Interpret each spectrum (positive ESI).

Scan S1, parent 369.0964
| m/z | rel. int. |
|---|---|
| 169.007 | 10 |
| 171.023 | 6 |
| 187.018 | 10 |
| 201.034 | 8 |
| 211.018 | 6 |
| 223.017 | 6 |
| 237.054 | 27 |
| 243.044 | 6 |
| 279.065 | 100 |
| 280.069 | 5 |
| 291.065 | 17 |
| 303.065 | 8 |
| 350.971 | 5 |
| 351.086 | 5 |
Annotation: No formula scored well. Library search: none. RT 76 s.

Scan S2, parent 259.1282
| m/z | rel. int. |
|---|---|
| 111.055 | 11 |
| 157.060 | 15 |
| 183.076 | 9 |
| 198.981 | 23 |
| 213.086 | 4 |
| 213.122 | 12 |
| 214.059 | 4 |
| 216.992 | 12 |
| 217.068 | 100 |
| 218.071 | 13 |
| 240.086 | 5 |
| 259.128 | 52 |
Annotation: Low-mass fragments fit 111.055 C5H7N2O+. No formula scored well. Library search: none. RT 76 s.

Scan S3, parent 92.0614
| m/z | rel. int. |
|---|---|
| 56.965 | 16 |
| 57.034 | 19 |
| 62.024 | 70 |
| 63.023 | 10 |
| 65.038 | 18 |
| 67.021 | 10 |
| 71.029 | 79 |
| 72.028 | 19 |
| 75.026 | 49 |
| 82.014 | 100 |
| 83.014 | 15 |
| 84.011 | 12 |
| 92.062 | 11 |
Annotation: Low-mass fragments fit 65.038 C5H5+. No formula scored well. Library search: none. RT 77 s.

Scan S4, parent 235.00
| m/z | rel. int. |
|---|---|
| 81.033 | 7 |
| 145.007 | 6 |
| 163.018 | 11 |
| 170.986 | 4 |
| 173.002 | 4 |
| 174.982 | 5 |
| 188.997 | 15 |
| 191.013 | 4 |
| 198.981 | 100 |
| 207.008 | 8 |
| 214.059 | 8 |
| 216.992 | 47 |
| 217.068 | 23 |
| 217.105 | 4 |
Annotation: No formula scored well. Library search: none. RT 78 s.

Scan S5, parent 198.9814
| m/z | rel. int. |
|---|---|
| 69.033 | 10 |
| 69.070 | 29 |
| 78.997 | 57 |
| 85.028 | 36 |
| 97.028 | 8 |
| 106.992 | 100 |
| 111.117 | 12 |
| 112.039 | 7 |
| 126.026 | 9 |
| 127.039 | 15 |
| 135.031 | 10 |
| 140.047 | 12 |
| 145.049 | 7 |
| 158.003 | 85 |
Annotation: No formula scored well. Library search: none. RT 78 s.

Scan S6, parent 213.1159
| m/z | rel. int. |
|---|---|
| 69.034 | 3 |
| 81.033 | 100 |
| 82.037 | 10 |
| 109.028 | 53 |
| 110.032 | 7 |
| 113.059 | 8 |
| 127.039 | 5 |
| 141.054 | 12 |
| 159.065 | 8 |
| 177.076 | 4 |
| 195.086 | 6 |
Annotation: Tentatively Quebrachitol, COC1C(O)C(O)C(O)C(O)C1O or a related isomer (C7H14O6, [M+NH4]+). Likely class: Organooxygen compounds. The selected precursor is its M+1 isotope peak. Confidence 0.51. RT 79 s.

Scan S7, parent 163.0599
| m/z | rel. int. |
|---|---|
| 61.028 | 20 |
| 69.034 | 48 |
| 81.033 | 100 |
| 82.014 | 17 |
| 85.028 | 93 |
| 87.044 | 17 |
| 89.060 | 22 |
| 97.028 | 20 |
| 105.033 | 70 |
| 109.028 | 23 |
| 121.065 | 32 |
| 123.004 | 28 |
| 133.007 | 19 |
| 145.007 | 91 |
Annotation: Low-mass fragments fit 89.060 C4H9O2+, 87.044 C4H7O2+, 85.028 C4H5O2+, 61.028 C2H5O2+. Commonly read as 89.060 (polyethylene glycol unit), though other structures fit. No formula scored well. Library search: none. RT 80 s.

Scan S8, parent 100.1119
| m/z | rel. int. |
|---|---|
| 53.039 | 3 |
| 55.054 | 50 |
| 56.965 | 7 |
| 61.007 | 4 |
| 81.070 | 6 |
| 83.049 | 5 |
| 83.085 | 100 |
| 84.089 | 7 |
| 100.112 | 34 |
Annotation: Low-mass fragments fit 83.085 C6H11+, 55.054 C4H7+. No formula scored well. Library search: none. RT 80 s.

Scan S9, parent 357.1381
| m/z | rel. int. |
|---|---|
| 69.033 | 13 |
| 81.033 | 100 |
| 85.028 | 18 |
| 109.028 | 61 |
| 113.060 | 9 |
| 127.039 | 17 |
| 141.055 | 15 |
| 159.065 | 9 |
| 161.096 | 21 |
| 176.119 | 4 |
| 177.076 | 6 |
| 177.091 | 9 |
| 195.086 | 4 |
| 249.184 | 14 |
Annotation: Low-mass fragments fit 85.028 C4H5O2+. No formula scored well. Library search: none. RT 80 s.

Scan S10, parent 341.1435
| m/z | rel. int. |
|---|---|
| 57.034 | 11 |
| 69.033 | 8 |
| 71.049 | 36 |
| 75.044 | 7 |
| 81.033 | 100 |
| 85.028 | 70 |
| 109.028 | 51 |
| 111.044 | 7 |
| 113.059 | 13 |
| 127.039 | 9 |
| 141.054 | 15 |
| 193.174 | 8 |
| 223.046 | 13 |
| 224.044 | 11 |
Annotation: Low-mass fragments fit 85.028 C4H5O2+, 75.044 C3H7O2+, 57.034 C3H5O+. No formula scored well. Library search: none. RT 80 s.

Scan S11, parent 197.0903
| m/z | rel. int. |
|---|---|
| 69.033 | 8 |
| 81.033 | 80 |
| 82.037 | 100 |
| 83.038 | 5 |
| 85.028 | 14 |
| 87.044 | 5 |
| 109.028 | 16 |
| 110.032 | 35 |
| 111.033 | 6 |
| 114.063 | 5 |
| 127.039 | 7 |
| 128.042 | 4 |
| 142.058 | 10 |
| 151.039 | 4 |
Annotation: Low-mass fragments fit 87.044 C4H7O2+, 85.028 C4H5O2+. No formula scored well. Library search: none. RT 81 s.

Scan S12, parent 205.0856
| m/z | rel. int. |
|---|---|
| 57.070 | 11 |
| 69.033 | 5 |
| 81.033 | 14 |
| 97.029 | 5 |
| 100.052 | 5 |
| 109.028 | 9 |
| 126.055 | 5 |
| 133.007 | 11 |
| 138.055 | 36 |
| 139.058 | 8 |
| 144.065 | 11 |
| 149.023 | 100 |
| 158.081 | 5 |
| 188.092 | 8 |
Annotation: Low-mass fragments fit 57.070 C4H9+. No formula scored well. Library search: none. RT 82 s.

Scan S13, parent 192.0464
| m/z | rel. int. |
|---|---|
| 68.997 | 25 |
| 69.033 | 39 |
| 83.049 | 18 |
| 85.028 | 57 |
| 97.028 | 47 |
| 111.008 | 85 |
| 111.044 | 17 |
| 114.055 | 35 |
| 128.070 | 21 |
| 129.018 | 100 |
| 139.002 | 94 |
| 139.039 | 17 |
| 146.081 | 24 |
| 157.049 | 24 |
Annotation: No formula scored well. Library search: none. RT 82 s.

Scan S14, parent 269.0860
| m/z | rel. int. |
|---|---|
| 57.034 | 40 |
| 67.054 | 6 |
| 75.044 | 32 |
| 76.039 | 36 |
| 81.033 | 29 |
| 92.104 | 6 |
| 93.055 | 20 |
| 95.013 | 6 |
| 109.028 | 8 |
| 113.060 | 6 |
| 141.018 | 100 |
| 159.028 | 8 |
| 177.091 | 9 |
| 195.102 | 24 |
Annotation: Low-mass fragments fit 95.013 C5H3O2+, 93.055 C3H9O3+, 76.039 C2H6NO2+, 75.044 C3H7O2+, 67.054 C5H7+, 57.034 C3H5O+. No formula scored well. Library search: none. RT 83 s.

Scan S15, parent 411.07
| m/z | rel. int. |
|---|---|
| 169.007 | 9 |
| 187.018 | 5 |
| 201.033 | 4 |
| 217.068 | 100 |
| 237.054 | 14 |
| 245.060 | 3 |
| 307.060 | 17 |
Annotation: No formula scored well. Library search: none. RT 84 s.

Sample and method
The study covers: Bacteria, Fungi
Acquired on: Q Exactive Plus
Material: wood shavings extract
Method: reverse phase LC-MS/MS, Q Exactive Plus
Extract: 50% methanol soak
Title: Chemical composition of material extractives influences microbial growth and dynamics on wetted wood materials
